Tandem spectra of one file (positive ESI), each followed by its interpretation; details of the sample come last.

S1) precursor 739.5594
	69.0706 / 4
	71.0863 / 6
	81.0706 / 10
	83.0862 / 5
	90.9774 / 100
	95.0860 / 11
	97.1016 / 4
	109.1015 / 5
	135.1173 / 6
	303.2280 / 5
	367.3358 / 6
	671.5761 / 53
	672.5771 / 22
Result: Fragments with one fitting formula: 135.1173 C10H15+, 109.1015 C8H13+, 95.0860 C7H11+, 83.0862 C6H11+, 81.0706 C6H9+, 71.0863 C5H11+. No confident formula. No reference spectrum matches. Retention time: 1019 s.

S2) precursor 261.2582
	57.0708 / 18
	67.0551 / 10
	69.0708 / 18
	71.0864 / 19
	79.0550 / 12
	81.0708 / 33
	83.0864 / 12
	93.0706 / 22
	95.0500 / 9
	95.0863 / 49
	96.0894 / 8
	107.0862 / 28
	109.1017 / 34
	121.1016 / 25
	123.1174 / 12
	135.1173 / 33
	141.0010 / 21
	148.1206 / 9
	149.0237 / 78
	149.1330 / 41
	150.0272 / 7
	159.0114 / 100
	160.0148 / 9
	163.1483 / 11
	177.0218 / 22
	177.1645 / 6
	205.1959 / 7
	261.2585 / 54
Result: Tentative composition C19H33+. Retention time: 1019 s.
Peaks: 261.2585: precursor | 205.1959: C15H25+ loss of C4H8 | 177.1645: C13H21+ loss of C6H12 | 163.1483: C12H19+ loss of C7H14 | 149.1330: C11H17+ loss of C8H16 | 135.1173: C10H15+ loss of C9H18 | 123.1174: C9H15+ loss of C10H18 | 121.1016: C9H13+ loss of C10H20 | 109.1017: C8H13+ loss of C11H20 | 107.0862: C8H11+ loss of C11H22 | 95.0863: C7H11+ loss of C12H22 | 93.0706: C7H9+ loss of C12H24 | 83.0864: C6H11+ loss of C13H22 | 81.0708: C6H9+ loss of C13H24 | 79.0550: C6H7+ loss of C13H26 | 71.0864: C5H11+ loss of C14H22 | 69.0708: C5H9+ loss of C14H24 | 67.0551: C5H7+ loss of C14H26 | 57.0708: C4H9+

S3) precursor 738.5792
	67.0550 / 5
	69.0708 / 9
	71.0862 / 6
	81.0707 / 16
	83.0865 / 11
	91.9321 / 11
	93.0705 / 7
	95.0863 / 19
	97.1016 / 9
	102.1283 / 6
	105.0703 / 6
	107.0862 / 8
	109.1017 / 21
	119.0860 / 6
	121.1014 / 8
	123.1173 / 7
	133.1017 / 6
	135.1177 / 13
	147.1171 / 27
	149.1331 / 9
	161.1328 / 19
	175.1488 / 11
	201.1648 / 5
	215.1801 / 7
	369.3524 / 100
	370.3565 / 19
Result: Fragments with one fitting formula: 149.1331 C11H17+, 135.1177 C10H15+, 133.1017 C10H13+, 123.1173 C9H15+, 119.0860 C9H11+, 109.1017 C8H13+, 107.0862 C8H11+, 105.0703 C8H9+, 102.1283 C6H16N+, 97.1016 C7H13+, 95.0863 C7H11+, 93.0705 C7H9+, 83.0865 C6H11+, 81.0707 C6H9+, 71.0862 C5H11+, 69.0708 C5H9+, 67.0550 C5H7+. No confident formula. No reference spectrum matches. Retention time: 1009 s.

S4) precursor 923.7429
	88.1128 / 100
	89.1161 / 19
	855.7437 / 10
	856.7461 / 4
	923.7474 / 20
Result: Tentative composition C57H104KO6+. Another ion of the same compound would help confirm this. Some main peaks are unassigned, so the spectrum may be mixed. Retention time: 1010 s.

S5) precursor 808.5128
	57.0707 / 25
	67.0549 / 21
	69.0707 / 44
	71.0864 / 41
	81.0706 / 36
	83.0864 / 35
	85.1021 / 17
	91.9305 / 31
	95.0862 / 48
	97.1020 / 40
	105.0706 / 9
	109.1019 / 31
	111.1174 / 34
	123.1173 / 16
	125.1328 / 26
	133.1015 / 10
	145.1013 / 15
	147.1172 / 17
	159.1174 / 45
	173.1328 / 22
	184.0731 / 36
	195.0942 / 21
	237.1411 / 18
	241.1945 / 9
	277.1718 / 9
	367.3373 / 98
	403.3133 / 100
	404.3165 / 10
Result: Fragments with one fitting formula: 159.1174 C12H15+, 125.1328 C9H17+, 123.1173 C9H15+, 111.1174 C8H15+, 109.1019 C8H13+, 105.0706 C8H9+, 97.1020 C7H13+, 95.0862 C7H11+, 85.1021 C6H13+, 83.0864 C6H11+, 81.0706 C6H9+, 71.0864 C5H11+, 69.0707 C5H9+, 67.0549 C5H7+, 57.0707 C4H9+. No confident formula. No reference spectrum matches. Retention time: 1009 s.

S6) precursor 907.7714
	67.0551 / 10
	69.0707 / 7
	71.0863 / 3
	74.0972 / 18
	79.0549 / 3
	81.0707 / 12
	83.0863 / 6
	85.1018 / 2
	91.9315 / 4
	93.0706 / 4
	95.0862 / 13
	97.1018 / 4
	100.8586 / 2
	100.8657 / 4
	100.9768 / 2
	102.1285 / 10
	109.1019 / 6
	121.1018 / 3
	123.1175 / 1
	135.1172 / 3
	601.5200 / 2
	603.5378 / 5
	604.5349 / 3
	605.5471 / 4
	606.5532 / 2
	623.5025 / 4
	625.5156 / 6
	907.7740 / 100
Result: Composition C57H104NaO6+; not identified further. Class: Glycerolipids. Retention time: 1010 s.
Peaks: 907.7740: precursor | 625.5156: C39H70NaO4+ | 623.5025: C39H68NaO4+ | 605.5471: C37H74NaO4+ | 135.1172: C10H15+ | 123.1175: C9H15+ | 121.1018: C9H13+ | 109.1019: C8H13+ | 97.1018: C7H13+ | 95.0862: C7H11+ | 93.0706: C7H9+ | 85.1018: C6H13+ | 83.0863: C6H11+ | 81.0707: C6H9+ | 79.0549: C6H7+ | 71.0863: C5H11+ | 69.0707: C5H9+ | 67.0551: C5H7+

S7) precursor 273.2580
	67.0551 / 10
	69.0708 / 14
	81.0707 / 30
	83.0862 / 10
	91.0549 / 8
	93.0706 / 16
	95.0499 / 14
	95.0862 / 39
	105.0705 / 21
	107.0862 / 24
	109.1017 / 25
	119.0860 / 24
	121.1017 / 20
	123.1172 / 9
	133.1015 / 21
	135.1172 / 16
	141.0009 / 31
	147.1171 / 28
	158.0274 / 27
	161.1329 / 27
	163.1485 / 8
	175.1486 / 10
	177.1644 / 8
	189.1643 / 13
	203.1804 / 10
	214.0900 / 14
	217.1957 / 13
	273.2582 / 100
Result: Tentative composition C20H33+. Retention time: 1017 s.
Peaks: 273.2582: precursor | 217.1957: C16H25+ loss of C4H8 | 203.1804: C15H23+ loss of C5H10 | 189.1643: C14H21+ loss of C6H12 | 177.1644: C13H21+ loss of C7H12 | 175.1486: C13H19+ loss of C7H14 | 163.1485: C12H19+ loss of C8H14 | 161.1329: C12H17+ loss of C8H16 | 147.1171: C11H15+ loss of C9H18 | 135.1172: C10H15+ loss of C10H18 | 133.1015: C10H13+ loss of C10H20 | 123.1172: C9H15+ loss of C11H18 | 121.1017: C9H13+ loss of C11H20 | 119.0860: C9H11+ loss of C11H22 | 109.1017: C8H13+ loss of C12H20 | 107.0862: C8H11+ loss of C12H22 | 105.0705: C8H9+ loss of C12H24 | 95.0862: C7H11+ loss of C13H22 | 93.0706: C7H9+ loss of C13H24 | 91.0549: C7H7+ loss of C13H26 | 83.0862: C6H11+ loss of C14H22 | 81.0707: C6H9+ loss of C14H24 | 69.0708: C5H9+ | 67.0551: C5H7+

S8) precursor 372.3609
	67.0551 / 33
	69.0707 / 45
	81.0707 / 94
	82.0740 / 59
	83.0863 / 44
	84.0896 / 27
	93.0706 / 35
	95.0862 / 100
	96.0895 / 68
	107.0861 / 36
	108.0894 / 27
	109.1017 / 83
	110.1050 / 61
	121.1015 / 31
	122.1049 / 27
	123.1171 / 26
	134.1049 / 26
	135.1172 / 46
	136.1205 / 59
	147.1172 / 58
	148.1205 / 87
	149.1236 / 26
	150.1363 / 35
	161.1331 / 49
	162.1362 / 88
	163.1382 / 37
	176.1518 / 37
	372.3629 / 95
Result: Fragments with one fitting formula: 161.1331 C12H17+, 135.1172 C10H15+, 109.1017 C8H13+, 107.0861 C8H11+, 95.0862 C7H11+, 93.0706 C7H9+, 83.0863 C6H11+, 81.0707 C6H9+, 69.0707 C5H9+, 67.0551 C5H7+. No confident formula. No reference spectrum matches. Retention time: 1016 s.

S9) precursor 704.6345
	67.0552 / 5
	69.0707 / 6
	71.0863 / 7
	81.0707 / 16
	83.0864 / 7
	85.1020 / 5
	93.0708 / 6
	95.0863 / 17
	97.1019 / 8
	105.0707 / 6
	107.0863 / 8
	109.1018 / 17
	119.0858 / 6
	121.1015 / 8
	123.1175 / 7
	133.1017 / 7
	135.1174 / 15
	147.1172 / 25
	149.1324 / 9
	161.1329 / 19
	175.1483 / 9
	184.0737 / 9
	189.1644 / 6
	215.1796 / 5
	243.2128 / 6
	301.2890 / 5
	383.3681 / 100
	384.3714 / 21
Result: Likely formula C48H78O2 ([M+NH4]+, ion C48H82NO2+). Class: Steroids and steroid derivatives. Retention time: 1014 s.
Peaks: 383.3681: C28H47+ | 301.2890: C22H37+ | 243.2128: C18H27+ | 215.1796: C16H23+ | 189.1644: C14H21+ | 175.1483: C13H19+ | 161.1329: C12H17+ | 149.1324: C11H17+ | 147.1172: C11H15+ | 135.1174: C10H15+ | 133.1017: C10H13+ | 123.1175: C9H15+ | 121.1015: C9H13+ | 119.0858: C9H11+ | 109.1018: C8H13+ | 107.0863: C8H11+ | 105.0707: C8H9+ | 97.1019: C7H13+ | 95.0863: C7H11+ | 93.0708: C7H9+ | 85.1020: C6H13+ | 83.0864: C6H11+ | 81.0707: C6H9+ | 71.0863: C5H11+ | 69.0707: C5H9+ | 67.0552: C5H7+
Ranked candidates for C48H78O2 [M+NH4]+: CCCCCC=CCC=CCC=CCCCCCCC(=O)OC1CCC2(C)C(=CCC3C2CCC2(C)C(C(C)C=CC(C)C(C)C)CCC32)C1, p=11% | CCC=CCC=CCC=CCC=CCCCCCC(=O)OC1CCC2(C)C(=CCC3C2CCC2(C)C(C(C)CCC(CC)C(C)C)CCC32)C1, p=4% | not listed, p=85%

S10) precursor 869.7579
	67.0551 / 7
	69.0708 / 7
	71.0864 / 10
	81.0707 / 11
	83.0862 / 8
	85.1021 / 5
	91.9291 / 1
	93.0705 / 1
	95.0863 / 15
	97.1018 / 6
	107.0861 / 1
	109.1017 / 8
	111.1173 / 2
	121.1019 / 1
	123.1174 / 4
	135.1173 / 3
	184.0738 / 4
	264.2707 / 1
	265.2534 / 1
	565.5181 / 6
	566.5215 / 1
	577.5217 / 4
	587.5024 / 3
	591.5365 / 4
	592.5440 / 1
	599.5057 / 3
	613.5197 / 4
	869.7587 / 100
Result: Likely formula C54H102O6 ([M+Na]+, ion C54H102NaO6+). Class: Glycerolipids. Retention time: 1014 s.
Peaks: 869.7587: precursor | 613.5197: C38H70NaO4+ | 599.5057: C37H68NaO4+ | 135.1173: C10H15+ | 123.1174: C9H15+ | 121.1019: C9H13+ | 111.1173: C8H15+ | 109.1017: C8H13+ | 107.0861: C8H11+ | 97.1018: C7H13+ | 95.0863: C7H11+ | 93.0705: C7H9+ | 85.1021: C6H13+ | 83.0862: C6H11+ | 81.0707: C6H9+ | 71.0864: C5H11+ | 69.0708: C5H9+ | 67.0551: C5H7+

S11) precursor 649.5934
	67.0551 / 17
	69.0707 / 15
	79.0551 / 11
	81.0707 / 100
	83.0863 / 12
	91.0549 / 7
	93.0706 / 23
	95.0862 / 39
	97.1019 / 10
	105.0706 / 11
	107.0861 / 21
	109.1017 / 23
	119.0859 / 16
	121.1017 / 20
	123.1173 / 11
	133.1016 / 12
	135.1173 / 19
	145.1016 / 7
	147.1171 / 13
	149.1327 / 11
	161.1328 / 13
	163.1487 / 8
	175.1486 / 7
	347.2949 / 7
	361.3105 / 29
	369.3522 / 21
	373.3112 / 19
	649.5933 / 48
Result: A weak lead: CE 18:2, C45H76O2, [M+H]+. Retention time: 1015 s.
Peaks: 649.5933: precursor | 373.3112: C25H41O2+ | 369.3522: C27H45+ | 361.3105: C24H41O2+ | 347.2949: C23H39O2+ | 175.1486: C13H19+ | 163.1487: C12H19+ | 161.1328: C12H17+ | 149.1327: C11H17+ | 147.1171: C11H15+ | 145.1016: C11H13+ | 135.1173: C10H15+ | 133.1016: C10H13+ | 123.1173: C9H15+ | 121.1017: C9H13+ | 119.0859: C9H11+ | 109.1017: C8H13+ | 107.0861: C8H11+ | 105.0706: C8H9+ | 97.1019: C7H13+ | 95.0862: C7H11+ | 93.0706: C7H9+ | 91.0549: C7H7+ | 83.0863: C6H11+ | 81.0707: C6H9+ | 79.0551: C6H7+ | 69.0707: C5H9+ | 67.0551: C5H7+

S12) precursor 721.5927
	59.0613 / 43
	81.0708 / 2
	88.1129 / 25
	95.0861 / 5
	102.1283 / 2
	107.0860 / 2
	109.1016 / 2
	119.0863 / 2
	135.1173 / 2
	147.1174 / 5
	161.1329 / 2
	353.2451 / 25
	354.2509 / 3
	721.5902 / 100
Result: Tentative composition C49H78NaO2+. Retention time: 1013 s.

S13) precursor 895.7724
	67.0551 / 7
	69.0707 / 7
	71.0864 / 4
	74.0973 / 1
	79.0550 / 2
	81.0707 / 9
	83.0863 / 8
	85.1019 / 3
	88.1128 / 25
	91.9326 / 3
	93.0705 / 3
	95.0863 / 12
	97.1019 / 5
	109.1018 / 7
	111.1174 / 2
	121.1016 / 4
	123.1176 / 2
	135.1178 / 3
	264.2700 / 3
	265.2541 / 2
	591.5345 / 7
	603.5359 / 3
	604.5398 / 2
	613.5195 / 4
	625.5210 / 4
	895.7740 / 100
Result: Tentative composition C56H104NaO6+. Class: Glycerolipids. Retention time: 1014 s.
Peaks: 895.7740: precursor | 625.5210: C39H70NaO4+ | 265.2541: C18H33O+ | 135.1178: C10H15+ | 123.1176: C9H15+ | 121.1016: C9H13+ | 111.1174: C8H15+ | 109.1018: C8H13+ | 97.1019: C7H13+ | 95.0863: C7H11+ | 93.0705: C7H9+ | 85.1019: C6H13+ | 83.0863: C6H11+ | 81.0707: C6H9+ | 79.0550: C6H7+ | 71.0864: C5H11+ | 69.0707: C5H9+ | 67.0551: C5H7+

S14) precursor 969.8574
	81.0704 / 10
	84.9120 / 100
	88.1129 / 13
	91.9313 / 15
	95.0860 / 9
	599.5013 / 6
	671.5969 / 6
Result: Composition C61H113N2O6+; not identified further. Another ion of the same compound would help confirm this. Some main peaks are unassigned, so the spectrum may be mixed. Retention time: 1011 s.

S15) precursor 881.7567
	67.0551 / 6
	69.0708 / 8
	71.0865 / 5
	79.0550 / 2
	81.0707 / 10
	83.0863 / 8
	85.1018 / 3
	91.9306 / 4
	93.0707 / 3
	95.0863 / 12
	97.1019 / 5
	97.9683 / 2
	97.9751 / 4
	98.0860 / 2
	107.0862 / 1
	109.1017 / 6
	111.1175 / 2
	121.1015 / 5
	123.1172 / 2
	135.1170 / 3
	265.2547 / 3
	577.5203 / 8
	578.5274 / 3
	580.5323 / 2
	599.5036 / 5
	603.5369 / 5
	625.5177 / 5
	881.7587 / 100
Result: Likely formula C55H102O6 ([M+Na]+, ion C55H102NaO6+). Class: Glycerolipids. Retention time: 1005 s.
Peaks: 881.7587: precursor | 625.5177: C39H70NaO4+ | 265.2547: C18H33O+ | 135.1170: C10H15+ | 123.1172: C9H15+ | 121.1015: C9H13+ | 111.1175: C8H15+ | 109.1017: C8H13+ | 107.0862: C8H11+ | 97.1019: C7H13+ | 95.0863: C7H11+ | 93.0707: C7H9+ | 85.1018: C6H13+ | 83.0863: C6H11+ | 81.0707: C6H9+ | 79.0550: C6H7+ | 71.0865: C5H11+ | 69.0708: C5H9+ | 67.0551: C5H7+

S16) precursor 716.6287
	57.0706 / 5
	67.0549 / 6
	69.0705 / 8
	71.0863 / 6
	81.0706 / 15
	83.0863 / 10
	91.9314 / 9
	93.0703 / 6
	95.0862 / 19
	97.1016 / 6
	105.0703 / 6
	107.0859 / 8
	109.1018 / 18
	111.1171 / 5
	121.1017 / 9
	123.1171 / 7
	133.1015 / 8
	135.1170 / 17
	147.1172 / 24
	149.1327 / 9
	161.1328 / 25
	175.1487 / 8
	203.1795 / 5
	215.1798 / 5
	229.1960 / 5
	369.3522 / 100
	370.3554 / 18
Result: A weak lead: CE 22:5, C49H78O2, [M+NH4]+. Retention time: 1009 s.
Peaks: 369.3522: C27H45+ | 229.1960: C17H25+ | 215.1798: C16H23+ | 203.1795: C15H23+ | 175.1487: C13H19+ | 161.1328: C12H17+ | 149.1327: C11H17+ | 147.1172: C11H15+ | 135.1170: C10H15+ | 133.1015: C10H13+ | 123.1171: C9H15+ | 121.1017: C9H13+ | 111.1171: C8H15+ | 109.1018: C8H13+ | 107.0859: C8H11+ | 105.0703: C8H9+ | 97.1016: C7H13+ | 95.0862: C7H11+ | 93.0703: C7H9+ | 83.0863: C6H11+ | 81.0706: C6H9+ | 71.0863: C5H11+ | 69.0705: C5H9+ | 67.0549: C5H7+ | 57.0706: C4H9+

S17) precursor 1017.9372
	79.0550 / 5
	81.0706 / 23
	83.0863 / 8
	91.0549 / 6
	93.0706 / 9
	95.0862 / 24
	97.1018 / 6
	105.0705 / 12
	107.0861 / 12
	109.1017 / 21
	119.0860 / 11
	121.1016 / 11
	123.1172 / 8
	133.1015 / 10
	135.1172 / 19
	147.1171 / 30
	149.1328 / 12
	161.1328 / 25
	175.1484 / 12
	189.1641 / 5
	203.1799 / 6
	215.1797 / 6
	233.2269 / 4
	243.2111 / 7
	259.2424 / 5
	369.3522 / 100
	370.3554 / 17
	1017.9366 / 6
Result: Fragments with one fitting formula: 123.1172 C9H15+, 121.1016 C9H13+, 119.0860 C9H11+, 109.1017 C8H13+, 107.0861 C8H11+, 105.0705 C8H9+, 97.1018 C7H13+, 95.0862 C7H11+, 93.0706 C7H9+, 91.0549 C7H7+, 83.0863 C6H11+, 81.0706 C6H9+, 79.0550 C6H7+. No confident formula. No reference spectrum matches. Retention time: 1015 s.

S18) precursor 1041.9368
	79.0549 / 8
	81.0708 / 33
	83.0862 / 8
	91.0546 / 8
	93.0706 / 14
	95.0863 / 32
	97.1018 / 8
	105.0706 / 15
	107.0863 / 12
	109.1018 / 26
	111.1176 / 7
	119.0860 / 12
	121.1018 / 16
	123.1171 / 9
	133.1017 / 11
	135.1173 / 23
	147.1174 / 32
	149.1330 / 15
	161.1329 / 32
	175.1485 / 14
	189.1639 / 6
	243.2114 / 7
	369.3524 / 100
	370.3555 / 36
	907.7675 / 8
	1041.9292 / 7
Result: Fragments with one fitting formula: 149.1330 C11H17+, 147.1174 C11H15+, 135.1173 C10H15+, 133.1017 C10H13+, 121.1018 C9H13+, 119.0860 C9H11+, 111.1176 C8H15+, 109.1018 C8H13+, 107.0863 C8H11+, 105.0706 C8H9+, 97.1018 C7H13+, 95.0863 C7H11+, 93.0706 C7H9+, 91.0546 C7H7+, 83.0862 C6H11+, 81.0708 C6H9+, 79.0549 C6H7+. No confident formula. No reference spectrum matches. Retention time: 1006 s.

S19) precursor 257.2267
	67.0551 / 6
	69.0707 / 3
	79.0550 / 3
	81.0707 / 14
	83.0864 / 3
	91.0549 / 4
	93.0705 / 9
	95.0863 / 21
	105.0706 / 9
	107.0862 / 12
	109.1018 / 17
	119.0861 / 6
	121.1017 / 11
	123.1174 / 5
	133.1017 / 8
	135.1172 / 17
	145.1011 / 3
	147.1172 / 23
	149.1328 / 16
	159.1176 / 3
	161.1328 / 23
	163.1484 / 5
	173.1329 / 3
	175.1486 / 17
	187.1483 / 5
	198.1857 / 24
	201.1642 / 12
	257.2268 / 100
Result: Composition C19H29+; not identified further. Class: Steroids and steroid derivatives. Retention time: 1016 s.
Peaks: 257.2268: precursor | 201.1642: C15H21+ loss of C4H8 | 187.1483: C14H19+ loss of C5H10 | 175.1486: C13H19+ loss of C6H10 | 173.1329: C13H17+ loss of C6H12 | 163.1484: C12H19+ loss of C7H10 | 161.1328: C12H17+ loss of C7H12 | 159.1176: C12H15+ loss of C7H14 | 149.1328: C11H17+ loss of C8H12 | 147.1172: C11H15+ loss of C8H14 | 145.1011: C11H13+ loss of C8H16 | 135.1172: C10H15+ loss of C9H14 | 133.1017: C10H13+ loss of C9H16 | 123.1174: C9H15+ loss of C10H14 | 121.1017: C9H13+ loss of C10H16 | 119.0861: C9H11+ loss of C10H18 | 109.1018: C8H13+ loss of C11H16 | 107.0862: C8H11+ loss of C11H18 | 105.0706: C8H9+ loss of C11H20 | 95.0863: C7H11+ loss of C12H18 | 93.0705: C7H9+ loss of C12H20 | 91.0549: C7H7+ loss of C12H22 | 83.0864: C6H11+ loss of C13H18 | 81.0707: C6H9+ loss of C13H20 | 79.0550: C6H7+ loss of C13H22 | 69.0707: C5H9+ loss of C14H20 | 67.0551: C5H7+ loss of C14H22
Ranked candidates: Androstane-3,17-diol, CC12CCC3C(CCC4CC(O)CCC43C)C1CCC2O as [M+H-2H2O]+, p=17% | CC12CCCC1C1CC=C3CC(O)CCC3(C)C1CC2 as [M+H-H2O]+, p=9% | CC12CCCC=C1CCC1C2CCC2(C)C(O)CCC12 as [M+H-H2O]+, p=9% | not listed, p=65%

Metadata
Sample origin: Homo sapiens
MS platform: Q-Exactive
Preparation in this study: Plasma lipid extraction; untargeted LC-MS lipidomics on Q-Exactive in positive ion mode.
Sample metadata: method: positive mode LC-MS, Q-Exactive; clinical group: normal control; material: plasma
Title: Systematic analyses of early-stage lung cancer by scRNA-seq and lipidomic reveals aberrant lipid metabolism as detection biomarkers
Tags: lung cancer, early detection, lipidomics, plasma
